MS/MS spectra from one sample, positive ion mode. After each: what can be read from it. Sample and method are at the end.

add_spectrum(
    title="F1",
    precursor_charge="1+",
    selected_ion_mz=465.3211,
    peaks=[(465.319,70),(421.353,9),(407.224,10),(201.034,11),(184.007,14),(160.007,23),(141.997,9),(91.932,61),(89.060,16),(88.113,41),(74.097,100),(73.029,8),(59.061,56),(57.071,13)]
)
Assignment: Ion formula probably C25H46NaO6+. Another ion of the same compound would help confirm this. Some main peaks are unassigned, so the spectrum may be mixed. It comes off at 7.0 min.

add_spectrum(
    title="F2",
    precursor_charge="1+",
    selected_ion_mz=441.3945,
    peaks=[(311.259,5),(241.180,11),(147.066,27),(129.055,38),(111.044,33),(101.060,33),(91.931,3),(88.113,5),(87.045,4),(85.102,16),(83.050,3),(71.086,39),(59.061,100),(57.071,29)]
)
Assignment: C27H53O4+; most likely C27H52O4 as [M+H]+. No structure assigned. Likely class: Fatty Acyls. It comes off at 6.9 min.
Fragment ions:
- m/z 311.259 C19H35O3+ (loss of C8H18O)
- m/z 241.180 C14H25O3+
- m/z 147.066 C6H11O4+
- m/z 129.055 C6H9O3+
- m/z 111.044 C6H7O2+
- m/z 101.060 C5H9O2+
- m/z 85.102 C6H13+
- m/z 71.086 C5H11+
- m/z 57.071 C4H9+
Structure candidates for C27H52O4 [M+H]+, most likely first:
- 14% CCCCCCCCCCCCCOC(=O)CCCCC(=O)OCCCCCCCC (in silico)
- 86% something else

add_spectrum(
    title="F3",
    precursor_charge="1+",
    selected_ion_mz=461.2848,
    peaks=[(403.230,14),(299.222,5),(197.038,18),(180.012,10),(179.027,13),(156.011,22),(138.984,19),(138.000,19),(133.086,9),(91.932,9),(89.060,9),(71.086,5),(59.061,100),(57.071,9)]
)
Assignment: Ion formula probably C25H42NaO6+. This spectrum alone may not be enough to confirm it. Some main peaks are unassigned, so the spectrum may be mixed. It comes off at 6.9 min.

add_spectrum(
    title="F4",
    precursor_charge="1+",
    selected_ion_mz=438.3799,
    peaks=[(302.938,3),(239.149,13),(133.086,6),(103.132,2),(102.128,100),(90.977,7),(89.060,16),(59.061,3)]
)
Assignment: Ion formula probably C23H52NO6+. Likely class: Organooxygen compounds. It comes off at 6.9 min.
Fragment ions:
- m/z 239.149 C10H23O6+ (loss of C13H29N)

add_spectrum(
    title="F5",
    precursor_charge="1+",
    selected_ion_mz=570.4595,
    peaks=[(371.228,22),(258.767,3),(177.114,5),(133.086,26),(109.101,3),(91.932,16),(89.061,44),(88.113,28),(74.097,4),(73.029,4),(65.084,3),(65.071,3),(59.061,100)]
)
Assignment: Low-mass fragments fit 89.061 C4H9O2+, 88.113 C5H14N+, 59.061 C2H7N2+. Commonly read as 89.061 (polyethylene glycol unit), though other structures fit. It comes off at 7.0 min.

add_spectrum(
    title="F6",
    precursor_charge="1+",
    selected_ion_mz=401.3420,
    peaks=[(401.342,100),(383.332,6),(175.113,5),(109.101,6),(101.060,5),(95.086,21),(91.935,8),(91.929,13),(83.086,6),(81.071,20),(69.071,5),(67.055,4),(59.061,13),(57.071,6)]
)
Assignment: [M+H]+ of C27H44O2; a weak lead is 7-Oxocholesterol, CC(C)CCCC(C)C1CCC2C3C(=O)C=C4CC(O)CCC4(C)C3CCC12C or something close to it. Likely class: Steroids and steroid derivatives. It comes off at 6.9 min.
Fragment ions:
- m/z 401.342 C27H45O2+ precursor
- m/z 383.332 C27H43O+ (loss of H2O)
- m/z 175.113 C12H15O+
- m/z 109.101 C8H13+
- m/z 101.060 C5H9O2+
- m/z 95.086 C7H11+
- m/z 83.086 C6H11+
- m/z 81.071 C6H9+
- m/z 69.071 C5H9+
- m/z 67.055 C5H7+
- m/z 57.071 C4H9+
Structure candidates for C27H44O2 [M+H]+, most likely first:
- 33% 7-Oxocholesterol, CC(C)CCCC(C)C1CCC2C3C(=O)C=C4CC(O)CCC4(C)C3CCC12C
- 16% 7-Dehydrocholesterol 5,6-oxide, CC(C)CCCC(C)C1CCC2C3=CC4OC45CC(O)CCC5(C)C3CCC21C
- 13% CC(C)CCCC(C)C1CCC2C3C(C=O)=C4CC(O)CCC4(C)C3CCC12C
- 9% CC(C)CCCC(C)C1CCC2C3CCC45OC4C(=O)CCC5(C)C3CCC12C
- 4% CCCCCCCCC1CCC2C3C(=O)C=C4CC(O)CCC4(C)C3CCC12C
- 25% something else

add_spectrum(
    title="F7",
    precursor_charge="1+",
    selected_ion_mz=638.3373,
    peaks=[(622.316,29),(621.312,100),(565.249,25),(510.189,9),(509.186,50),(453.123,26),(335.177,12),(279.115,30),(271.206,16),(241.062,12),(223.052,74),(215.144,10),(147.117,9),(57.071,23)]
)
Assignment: Tentatively CC(C)(C)c1ccc(OP2OCC3(CO2)COP(=O)(Oc2ccc(C(C)(C)C)cc2C(C)(C)C)OC3)c(C(C)(C)C)c1 (C33H50O7P2, [M+NH4]+). It comes off at 6.9 min.
Fragment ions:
- m/z 621.312 C33H51O7P2+ (loss of NH3)
- m/z 565.249 C29H43O7P2+ (loss of C4H11N)
- m/z 509.186 C25H35O7P2+ (loss of C8H19N)
- m/z 453.123 C21H27O7P2+ (loss of C12H27N)
- m/z 271.206 C19H27O+
- m/z 241.062 C11H14O4P+
- m/z 215.144 C15H19O+
- m/z 147.117 C11H15+
- m/z 57.071 C4H9+
Structure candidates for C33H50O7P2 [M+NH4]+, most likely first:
- 55% CC(C)(C)c1ccc(OP2OCC3(CO2)COP(=O)(Oc2ccc(C(C)(C)C)cc2C(C)(C)C)OC3)c(C(C)(C)C)c1
- 45% something else

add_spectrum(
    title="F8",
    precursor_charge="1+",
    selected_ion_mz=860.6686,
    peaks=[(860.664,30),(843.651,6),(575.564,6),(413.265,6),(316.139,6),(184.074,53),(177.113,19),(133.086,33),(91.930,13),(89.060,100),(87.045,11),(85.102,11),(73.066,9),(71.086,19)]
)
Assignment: Low-mass fragments fit 89.060 C4H9O2+, 87.045 C4H7O2+, 85.102 C6H13+, 71.086 C5H11+. Commonly read as 89.060 (polyethylene glycol unit), though other structures fit. It comes off at 6.9 min.

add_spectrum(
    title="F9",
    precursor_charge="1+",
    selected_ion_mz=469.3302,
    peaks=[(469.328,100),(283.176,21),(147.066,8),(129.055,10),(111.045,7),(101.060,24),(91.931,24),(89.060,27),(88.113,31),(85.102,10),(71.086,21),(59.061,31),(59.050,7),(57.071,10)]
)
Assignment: The ion is C28H46NaO4+. Another ion of the same compound would help confirm this. It comes off at 6.9 min.
Fragment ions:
- m/z 469.328 C28H46NaO4+ precursor
- m/z 147.066 C6H11O4+
- m/z 129.055 C6H9O3+
- m/z 111.045 C6H7O2+
- m/z 101.060 C5H9O2+
- m/z 85.102 C6H13+
- m/z 71.086 C5H11+
- m/z 59.050 C3H7O+
- m/z 57.071 C4H9+

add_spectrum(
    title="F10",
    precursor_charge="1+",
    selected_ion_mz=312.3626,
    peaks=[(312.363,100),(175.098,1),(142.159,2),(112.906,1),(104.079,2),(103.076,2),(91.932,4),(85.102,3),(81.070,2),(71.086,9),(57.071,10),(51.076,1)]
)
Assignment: C21H46N+; most likely C21H45N as [M+H]+. No structure assigned. Likely class: Organonitrogen compounds. It comes off at 6.9 min.
Fragment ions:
- m/z 312.363 C21H46N+ precursor
- m/z 142.159 C9H20N+ (loss of C12H26)
- m/z 85.102 C6H13+
- m/z 71.086 C5H11+
- m/z 57.071 C4H9+

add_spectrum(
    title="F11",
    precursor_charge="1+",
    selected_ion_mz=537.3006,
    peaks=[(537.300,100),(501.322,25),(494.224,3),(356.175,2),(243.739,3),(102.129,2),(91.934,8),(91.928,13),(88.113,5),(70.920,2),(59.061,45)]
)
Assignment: Low-mass fragments fit 102.129 C6H16N+, 88.113 C5H14N+, 59.061 C2H7N2+. It comes off at 7.0 min.

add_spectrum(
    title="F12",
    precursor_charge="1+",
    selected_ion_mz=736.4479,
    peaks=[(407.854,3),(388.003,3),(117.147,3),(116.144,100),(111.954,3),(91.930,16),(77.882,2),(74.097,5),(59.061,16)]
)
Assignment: Low-mass fragments fit 116.144 C7H18N+, 59.061 C2H7N2+. It comes off at 6.9 min.

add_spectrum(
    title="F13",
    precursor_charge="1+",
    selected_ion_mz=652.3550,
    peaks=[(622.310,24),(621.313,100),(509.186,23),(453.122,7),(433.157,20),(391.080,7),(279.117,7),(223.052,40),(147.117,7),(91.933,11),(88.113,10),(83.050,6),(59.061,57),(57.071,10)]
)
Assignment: Precursor loses CH5N to 621.313. Low-mass fragments fit 88.113 C5H14N+, 59.061 C2H7N2+, 57.071 C4H9+. It comes off at 6.8 min.

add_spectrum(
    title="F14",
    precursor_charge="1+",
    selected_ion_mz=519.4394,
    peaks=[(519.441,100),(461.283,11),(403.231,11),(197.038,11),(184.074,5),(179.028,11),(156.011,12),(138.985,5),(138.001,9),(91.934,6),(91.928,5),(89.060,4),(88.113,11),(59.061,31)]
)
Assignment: The ion is C31H60NaO4+. Another ion of the same compound would help confirm this. It comes off at 6.8 min.

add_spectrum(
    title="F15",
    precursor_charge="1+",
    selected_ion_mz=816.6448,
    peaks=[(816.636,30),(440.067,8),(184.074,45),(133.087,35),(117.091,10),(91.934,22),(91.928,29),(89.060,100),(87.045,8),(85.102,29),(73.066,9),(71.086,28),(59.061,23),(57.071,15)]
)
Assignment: Low-mass fragments fit 89.060 C4H9O2+, 87.045 C4H7O2+, 85.102 C6H13+, 73.066 C4H9O+, 71.086 C5H11+, 59.061 C2H7N2+, 57.071 C4H9+. Commonly read as 89.060 (polyethylene glycol unit), though other structures fit. It comes off at 7.0 min.

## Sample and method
Sample origin: Homo sapiens
Acquired on: Q-Exactive
Preparation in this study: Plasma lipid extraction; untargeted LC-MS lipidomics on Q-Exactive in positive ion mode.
Method: positive mode LC-MS, Q-Exactive
Clinical group: early-stage lung cancer
Material: plasma
Data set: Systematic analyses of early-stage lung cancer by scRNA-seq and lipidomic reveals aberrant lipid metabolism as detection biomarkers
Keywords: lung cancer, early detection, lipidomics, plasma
